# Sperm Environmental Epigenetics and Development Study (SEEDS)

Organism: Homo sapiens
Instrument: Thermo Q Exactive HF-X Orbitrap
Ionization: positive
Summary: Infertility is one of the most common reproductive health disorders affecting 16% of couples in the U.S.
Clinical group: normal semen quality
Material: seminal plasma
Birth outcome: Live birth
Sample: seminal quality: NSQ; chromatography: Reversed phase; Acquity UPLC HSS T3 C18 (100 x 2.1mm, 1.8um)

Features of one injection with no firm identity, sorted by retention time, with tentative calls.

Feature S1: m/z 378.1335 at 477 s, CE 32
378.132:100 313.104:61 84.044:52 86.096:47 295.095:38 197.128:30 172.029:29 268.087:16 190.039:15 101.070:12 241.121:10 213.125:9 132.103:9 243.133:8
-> Low-mass fragments fit 132.103 C6H14NO2+, 86.096 C5H12N+, 84.044 C4H6NO+. Possible markers: 86.096 (leucine or isoleucine immonium), 84.044 (glutamate or glutamine fragment).

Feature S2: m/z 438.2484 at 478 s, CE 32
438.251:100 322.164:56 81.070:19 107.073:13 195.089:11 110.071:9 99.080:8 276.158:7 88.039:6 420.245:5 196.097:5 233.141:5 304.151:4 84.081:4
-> Ion formula probably C23H36NO7+. The spectrum may be mixed.

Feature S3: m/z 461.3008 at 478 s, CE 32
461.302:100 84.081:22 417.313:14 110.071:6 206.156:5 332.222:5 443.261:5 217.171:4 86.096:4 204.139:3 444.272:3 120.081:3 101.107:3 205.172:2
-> Ion formula probably C26H41N2O5+. This scan alone may not settle the call.
Assigned peaks: 84.081: C5H10N+; 86.096: C5H12N+; 101.107: C5H13N2+; 120.081: C8H10N+; 204.139: C13H18NO+; 332.222: C20H30NO3+ loss of C6H11NO2; 417.313: C25H41N2O3+ loss of CO2; 461.302: precursor
